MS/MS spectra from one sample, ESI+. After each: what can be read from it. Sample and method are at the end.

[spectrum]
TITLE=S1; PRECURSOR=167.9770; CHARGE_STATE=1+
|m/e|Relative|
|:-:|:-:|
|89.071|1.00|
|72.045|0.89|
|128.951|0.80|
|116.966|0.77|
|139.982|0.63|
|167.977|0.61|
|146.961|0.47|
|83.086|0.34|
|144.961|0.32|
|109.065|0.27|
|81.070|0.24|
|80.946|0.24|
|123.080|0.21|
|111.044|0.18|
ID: Mass differences fit CO to 139.982. RT 2.0 min.

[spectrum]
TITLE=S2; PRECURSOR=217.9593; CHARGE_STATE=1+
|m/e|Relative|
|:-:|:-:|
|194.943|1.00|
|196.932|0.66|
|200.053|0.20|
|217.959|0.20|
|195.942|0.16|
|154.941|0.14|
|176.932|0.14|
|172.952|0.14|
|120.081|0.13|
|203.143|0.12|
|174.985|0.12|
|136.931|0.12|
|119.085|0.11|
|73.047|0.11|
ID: Likely inorganic or metal-containing ion. This scan alone may not settle the call. RT 1.9 min.

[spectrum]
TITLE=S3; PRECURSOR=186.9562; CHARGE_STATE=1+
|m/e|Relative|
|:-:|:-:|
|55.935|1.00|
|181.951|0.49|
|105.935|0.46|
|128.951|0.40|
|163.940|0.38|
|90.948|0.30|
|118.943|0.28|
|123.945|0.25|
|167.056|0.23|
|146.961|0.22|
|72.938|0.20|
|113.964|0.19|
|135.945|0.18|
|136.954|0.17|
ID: Likely inorganic or metal-containing ion. RT 2.0 min.

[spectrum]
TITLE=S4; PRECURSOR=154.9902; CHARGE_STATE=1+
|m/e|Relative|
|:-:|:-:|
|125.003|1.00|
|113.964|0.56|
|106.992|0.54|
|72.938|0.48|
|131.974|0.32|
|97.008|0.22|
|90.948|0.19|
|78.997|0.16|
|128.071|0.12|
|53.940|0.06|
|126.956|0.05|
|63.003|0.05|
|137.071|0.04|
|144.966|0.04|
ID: Probably not a sample metabolite as such: iron adduct ion, FeC4H7N2O+. RT 2.0 min.

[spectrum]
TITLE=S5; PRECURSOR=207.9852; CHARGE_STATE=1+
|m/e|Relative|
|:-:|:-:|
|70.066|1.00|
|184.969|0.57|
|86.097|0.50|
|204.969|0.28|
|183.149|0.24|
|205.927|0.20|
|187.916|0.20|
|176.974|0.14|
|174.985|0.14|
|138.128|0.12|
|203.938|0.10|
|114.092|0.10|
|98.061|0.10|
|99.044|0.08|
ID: Unassigned. RT 2.0 min.

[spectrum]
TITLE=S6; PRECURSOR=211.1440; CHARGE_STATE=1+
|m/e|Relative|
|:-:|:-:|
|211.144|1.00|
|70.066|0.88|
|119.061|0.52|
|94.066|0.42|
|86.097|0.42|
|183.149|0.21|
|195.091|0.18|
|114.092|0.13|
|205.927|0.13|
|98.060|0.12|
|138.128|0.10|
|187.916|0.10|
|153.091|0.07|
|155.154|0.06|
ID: Tentatively Cyclo(proline-leucine), CC(C)CC1NC(=O)C2CCCN2C1=O or a related isomer (C11H18N2O2, [M+H]+). Class: Carboxylic acids and derivatives. RT 2.0 min.
Structure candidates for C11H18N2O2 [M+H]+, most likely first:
0.59 Cyclo(proline-leucine), CC(C)CC1NC(=O)C2CCCN2C1=O
0.41 other
Annotated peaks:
m/z 211.144 C11H19N2O2+ precursor
m/z 183.149 C10H19N2O+
m/z 155.154 C9H19N2+
m/z 153.091 C9H13O2+
m/z 138.128 C9H16N+
m/z 114.092 C6H12NO+
m/z 98.060 C5H8NO+
m/z 94.066 C6H8N+
m/z 86.097 C5H12N+
m/z 70.066 C4H8N+

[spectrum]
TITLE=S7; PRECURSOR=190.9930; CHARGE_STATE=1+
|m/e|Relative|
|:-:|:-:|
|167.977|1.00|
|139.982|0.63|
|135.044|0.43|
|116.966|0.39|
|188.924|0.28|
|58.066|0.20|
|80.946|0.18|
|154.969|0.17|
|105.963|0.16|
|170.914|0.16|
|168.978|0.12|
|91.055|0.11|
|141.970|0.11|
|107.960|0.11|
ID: Likely inorganic or metal-containing ion. RT 2.0 min.

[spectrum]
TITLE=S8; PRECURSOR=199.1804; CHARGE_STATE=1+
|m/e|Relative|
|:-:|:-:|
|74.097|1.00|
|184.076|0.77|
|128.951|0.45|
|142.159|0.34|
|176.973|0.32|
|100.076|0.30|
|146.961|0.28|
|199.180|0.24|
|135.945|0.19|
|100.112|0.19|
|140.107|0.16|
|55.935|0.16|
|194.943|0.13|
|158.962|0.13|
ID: Mass differences fit C3H9N to 140.107. Small ions: 142.159 C9H20N+, 100.112 C6H14N+, 100.076 C5H10NO+, 74.097 C4H12N+. RT 1.9 min.

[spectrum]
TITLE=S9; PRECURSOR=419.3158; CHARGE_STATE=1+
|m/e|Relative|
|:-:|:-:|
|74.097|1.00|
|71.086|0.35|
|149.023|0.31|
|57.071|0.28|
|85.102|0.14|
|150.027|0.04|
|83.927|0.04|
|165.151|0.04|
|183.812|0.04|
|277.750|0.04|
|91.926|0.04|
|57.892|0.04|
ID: Composition C26H43O4+; not identified further. Class: Benzene and substituted derivatives. RT 1.9 min.
Annotated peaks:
m/z 149.023 C8H5O3+
m/z 85.102 C6H13+
m/z 71.086 C5H11+
m/z 57.071 C4H9+

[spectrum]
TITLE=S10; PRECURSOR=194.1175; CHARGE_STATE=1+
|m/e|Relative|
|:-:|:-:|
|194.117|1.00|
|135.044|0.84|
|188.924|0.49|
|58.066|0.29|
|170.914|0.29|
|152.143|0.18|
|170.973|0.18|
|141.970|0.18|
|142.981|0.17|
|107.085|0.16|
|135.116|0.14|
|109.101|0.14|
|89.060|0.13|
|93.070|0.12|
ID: Likely formula C11H15NO2 ([M+H]+, ion C11H16NO2+). RT 1.9 min.
Structure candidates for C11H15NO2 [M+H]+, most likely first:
0.15 1,3-Benzodioxolylbutanamine, CCC(N)Cc1ccc2c(c1)OCO2
0.85 other
Annotated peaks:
m/z 194.117 C11H16NO2+ precursor
m/z 135.116 C10H15+
m/z 135.044 C8H7O2+
m/z 109.101 C8H13+
m/z 107.085 C8H11+
m/z 93.070 C7H9+
m/z 58.066 C3H8N+

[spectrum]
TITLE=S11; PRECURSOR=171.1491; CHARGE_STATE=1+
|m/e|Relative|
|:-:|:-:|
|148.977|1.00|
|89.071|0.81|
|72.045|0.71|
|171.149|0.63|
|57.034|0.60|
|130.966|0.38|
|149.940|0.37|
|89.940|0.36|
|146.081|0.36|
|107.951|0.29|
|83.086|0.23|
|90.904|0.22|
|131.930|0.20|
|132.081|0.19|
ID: Likely formula C9H18N2O ([M+H]+, ion C9H19N2O+). Some main peaks are unassigned, so the spectrum may be mixed. RT 1.9 min.

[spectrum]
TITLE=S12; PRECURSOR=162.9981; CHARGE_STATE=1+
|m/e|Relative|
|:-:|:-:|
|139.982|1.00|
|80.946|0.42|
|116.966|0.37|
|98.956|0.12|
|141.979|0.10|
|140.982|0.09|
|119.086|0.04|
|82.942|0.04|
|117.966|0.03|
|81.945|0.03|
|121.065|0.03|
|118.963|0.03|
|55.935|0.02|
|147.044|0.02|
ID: Likely inorganic or metal-containing ion. RT 2.0 min.

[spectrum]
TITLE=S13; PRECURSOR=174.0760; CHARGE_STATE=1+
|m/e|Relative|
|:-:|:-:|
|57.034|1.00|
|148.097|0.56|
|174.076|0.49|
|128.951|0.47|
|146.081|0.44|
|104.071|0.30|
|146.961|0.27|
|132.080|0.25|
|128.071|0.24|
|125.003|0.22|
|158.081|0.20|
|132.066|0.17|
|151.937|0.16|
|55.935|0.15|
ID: Ion formula probably C7H12NO4+. RT 2.0 min.

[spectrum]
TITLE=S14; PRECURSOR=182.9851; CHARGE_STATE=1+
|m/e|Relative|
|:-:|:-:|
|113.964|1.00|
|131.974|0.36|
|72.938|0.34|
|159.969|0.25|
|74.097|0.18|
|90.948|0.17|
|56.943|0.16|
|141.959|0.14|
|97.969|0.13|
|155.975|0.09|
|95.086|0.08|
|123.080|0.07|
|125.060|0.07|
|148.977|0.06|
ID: Likely inorganic or metal-containing ion. RT 2.0 min.

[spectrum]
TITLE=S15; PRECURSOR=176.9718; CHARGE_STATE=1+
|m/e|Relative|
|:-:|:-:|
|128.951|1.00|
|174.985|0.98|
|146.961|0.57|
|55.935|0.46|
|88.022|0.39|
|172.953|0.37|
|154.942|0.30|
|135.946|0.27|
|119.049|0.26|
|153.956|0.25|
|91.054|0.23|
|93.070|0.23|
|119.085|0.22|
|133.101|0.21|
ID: Probably not a sample metabolite as such: iron adduct ion, FeC4H6N2ONa+. RT 2.0 min.

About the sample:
Source given for the study: environmental samples
MS platform: Q Exactive HF
Preparation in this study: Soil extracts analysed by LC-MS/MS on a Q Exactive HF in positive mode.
Setting: forest
Method: positive mode LC-MS/MS, Q Exactive HF
Material: forest soil
Title: Tuebingen Forest Soil Meta-Metabolome
